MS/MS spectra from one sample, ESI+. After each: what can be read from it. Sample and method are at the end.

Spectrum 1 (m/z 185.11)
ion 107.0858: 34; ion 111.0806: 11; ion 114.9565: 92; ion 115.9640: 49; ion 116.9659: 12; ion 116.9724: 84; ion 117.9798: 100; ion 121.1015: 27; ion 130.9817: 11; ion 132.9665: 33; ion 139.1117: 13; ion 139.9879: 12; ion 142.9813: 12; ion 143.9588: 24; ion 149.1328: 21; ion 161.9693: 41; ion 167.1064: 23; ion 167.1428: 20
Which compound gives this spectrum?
Likely inorganic or metal-containing ion. A better scan would help confirm this. (p = 0.78). It comes off at 0.6 min.

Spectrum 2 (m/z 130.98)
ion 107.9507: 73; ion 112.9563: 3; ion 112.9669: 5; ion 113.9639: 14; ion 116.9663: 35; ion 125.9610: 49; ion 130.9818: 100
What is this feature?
Likely inorganic or metal-containing ion. (p = 0.80). It comes off at 0.6 min.

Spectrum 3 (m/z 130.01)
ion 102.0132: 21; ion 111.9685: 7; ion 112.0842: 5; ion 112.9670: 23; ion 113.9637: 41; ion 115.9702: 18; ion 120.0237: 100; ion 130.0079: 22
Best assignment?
Likely inorganic or metal-containing ion. A better scan would help confirm this. (p = 0.73). It comes off at 0.7 min.

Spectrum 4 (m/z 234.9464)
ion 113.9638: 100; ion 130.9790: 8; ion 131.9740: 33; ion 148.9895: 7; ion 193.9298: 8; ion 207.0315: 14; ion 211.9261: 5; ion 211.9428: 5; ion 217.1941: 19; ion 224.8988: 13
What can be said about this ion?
Likely inorganic or metal-containing ion. (p = 0.80). It comes off at 0.6 min.

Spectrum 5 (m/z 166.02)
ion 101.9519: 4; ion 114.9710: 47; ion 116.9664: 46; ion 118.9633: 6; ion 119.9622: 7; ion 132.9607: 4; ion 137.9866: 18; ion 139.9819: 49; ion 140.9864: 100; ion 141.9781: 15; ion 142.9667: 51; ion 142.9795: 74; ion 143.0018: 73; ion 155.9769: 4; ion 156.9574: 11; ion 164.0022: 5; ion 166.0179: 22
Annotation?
Likely inorganic or metal-containing ion. (p = 0.80). It comes off at 1.0 min.

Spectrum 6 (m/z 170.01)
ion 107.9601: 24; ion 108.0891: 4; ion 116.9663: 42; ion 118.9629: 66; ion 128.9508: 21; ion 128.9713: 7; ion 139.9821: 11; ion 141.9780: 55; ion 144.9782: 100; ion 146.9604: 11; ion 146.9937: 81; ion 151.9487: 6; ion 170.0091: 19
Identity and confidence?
Likely inorganic or metal-containing ion. (p = 0.80). It comes off at 1.0 min.

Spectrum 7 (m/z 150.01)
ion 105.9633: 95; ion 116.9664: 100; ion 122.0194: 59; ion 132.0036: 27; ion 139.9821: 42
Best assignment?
Likely inorganic or metal-containing ion. (p = 0.80). It comes off at 0.7 min.

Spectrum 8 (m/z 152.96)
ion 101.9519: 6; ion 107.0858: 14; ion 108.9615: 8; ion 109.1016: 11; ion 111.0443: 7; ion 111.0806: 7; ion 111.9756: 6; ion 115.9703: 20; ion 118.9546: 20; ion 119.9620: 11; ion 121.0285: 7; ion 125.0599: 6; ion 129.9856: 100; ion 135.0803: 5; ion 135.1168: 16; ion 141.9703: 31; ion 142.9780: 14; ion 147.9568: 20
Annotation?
Likely inorganic or metal-containing ion. (p = 0.80). It comes off at 1.1 min.

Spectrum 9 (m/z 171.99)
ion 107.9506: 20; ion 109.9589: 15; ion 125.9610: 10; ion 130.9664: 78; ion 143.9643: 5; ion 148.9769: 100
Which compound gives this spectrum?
Likely inorganic or metal-containing ion. (p = 0.80). It comes off at 1.0 min.

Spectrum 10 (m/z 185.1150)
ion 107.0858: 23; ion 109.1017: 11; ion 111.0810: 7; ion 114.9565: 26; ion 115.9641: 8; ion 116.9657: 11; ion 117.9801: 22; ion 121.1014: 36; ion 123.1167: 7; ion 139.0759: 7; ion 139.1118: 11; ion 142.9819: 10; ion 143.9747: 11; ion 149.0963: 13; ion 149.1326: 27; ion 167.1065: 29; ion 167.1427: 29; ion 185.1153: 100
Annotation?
No annotation. It comes off at 1.0 min.

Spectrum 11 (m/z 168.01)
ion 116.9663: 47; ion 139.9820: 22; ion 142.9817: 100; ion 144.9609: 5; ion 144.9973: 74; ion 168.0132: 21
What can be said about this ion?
Likely inorganic or metal-containing ion. (p = 0.80). It comes off at 1.2 min.

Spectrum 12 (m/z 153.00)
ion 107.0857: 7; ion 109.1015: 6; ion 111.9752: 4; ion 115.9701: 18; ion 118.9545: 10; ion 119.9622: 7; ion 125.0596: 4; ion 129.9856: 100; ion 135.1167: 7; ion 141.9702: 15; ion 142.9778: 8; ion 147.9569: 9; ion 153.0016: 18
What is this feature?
Unknown. It comes off at 0.6 min.

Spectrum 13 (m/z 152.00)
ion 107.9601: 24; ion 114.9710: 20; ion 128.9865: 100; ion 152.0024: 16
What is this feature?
Likely inorganic or metal-containing ion. (p = 0.80). It comes off at 0.6 min.

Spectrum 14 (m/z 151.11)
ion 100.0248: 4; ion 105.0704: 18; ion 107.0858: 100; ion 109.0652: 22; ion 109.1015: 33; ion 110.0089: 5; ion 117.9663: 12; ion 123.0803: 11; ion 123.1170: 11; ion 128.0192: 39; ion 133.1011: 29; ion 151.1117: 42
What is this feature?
Low-mass fragments fit 133.1011 C10H13+, 123.1170 C9H15+, 109.1015 C8H13+, 107.0858 C8H11+, 105.0704 C8H9+. It comes off at 0.8 min.

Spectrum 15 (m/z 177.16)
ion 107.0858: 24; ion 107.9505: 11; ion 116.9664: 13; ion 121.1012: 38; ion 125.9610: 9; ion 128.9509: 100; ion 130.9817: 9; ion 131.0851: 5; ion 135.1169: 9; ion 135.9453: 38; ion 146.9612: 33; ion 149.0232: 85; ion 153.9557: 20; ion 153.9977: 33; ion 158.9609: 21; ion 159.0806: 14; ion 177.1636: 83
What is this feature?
Unknown. It comes off at 0.8 min.

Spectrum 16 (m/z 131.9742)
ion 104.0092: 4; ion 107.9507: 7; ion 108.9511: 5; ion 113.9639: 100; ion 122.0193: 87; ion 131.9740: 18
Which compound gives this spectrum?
Likely iron adduct ion: FeC2H6NO2+. (p = 0.97). It comes off at 0.6 min.

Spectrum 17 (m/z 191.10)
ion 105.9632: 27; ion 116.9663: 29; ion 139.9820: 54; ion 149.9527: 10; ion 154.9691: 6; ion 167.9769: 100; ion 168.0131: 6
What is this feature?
Likely inorganic or metal-containing ion. (p = 0.80). It comes off at 0.6 min.

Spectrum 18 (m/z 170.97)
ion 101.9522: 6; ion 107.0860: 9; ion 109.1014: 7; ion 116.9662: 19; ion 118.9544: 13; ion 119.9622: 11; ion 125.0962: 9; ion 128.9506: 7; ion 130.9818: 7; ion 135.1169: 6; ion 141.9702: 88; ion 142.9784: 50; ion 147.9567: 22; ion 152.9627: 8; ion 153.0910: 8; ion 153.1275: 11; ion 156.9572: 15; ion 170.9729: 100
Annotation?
Likely inorganic or metal-containing ion. (p = 0.80). It comes off at 0.6 min.

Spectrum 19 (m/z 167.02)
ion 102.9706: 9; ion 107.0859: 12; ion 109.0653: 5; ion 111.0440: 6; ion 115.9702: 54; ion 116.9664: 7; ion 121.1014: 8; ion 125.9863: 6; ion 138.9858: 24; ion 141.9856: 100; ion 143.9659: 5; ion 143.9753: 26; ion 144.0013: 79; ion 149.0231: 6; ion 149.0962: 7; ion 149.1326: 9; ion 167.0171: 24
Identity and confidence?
Unknown. It comes off at 0.9 min.

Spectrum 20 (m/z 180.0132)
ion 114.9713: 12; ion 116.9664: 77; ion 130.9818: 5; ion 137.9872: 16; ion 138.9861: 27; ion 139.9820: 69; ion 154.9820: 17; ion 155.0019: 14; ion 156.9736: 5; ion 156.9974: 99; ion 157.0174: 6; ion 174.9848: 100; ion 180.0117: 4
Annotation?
Likely inorganic or metal-containing ion. (p = 0.80). It comes off at 1.3 min.

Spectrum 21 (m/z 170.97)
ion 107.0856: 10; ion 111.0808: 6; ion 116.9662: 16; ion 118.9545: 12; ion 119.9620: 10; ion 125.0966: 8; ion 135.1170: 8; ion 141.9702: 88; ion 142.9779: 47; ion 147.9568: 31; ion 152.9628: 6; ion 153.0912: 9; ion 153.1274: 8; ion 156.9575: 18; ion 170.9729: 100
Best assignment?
Likely inorganic or metal-containing ion. (p = 0.80). It comes off at 1.0 min.

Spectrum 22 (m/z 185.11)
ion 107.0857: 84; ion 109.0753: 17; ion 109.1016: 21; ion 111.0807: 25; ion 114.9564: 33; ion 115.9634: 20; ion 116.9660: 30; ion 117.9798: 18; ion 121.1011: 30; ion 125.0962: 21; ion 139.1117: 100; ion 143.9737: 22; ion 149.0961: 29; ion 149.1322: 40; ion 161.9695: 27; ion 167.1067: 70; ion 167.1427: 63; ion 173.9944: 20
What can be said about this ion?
Low-mass fragments fit 121.1011 C9H13+, 109.1016 C8H13+, 107.0857 C8H11+. It comes off at 1.1 min.

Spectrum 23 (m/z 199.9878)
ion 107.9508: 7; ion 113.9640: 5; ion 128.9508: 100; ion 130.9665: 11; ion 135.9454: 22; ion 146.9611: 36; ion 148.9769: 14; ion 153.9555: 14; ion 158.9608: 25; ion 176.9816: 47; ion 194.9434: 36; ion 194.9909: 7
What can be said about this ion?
Likely inorganic or metal-containing ion. (p = 0.80). It comes off at 0.6 min.

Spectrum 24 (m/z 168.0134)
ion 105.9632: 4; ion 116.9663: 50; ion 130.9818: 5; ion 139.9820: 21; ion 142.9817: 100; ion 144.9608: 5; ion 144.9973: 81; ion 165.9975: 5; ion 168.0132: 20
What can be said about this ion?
Likely inorganic or metal-containing ion. (p = 0.80). It comes off at 0.6 min.

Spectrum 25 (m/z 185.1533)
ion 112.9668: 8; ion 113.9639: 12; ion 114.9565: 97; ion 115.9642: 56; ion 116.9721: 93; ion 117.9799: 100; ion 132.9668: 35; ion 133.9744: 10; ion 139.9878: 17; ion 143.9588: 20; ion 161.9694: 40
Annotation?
Likely inorganic or metal-containing ion. (p = 0.80). It comes off at 0.5 min.

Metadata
MS platform: qExactive
Study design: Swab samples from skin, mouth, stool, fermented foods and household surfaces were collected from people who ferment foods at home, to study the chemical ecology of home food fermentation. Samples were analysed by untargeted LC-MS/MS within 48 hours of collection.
Run details: run type: blank; method: C18 reversed phase, positive mode, QExactive, data-dependent MS/MS
Title: Fermentation Festival Samples GNPS
Repository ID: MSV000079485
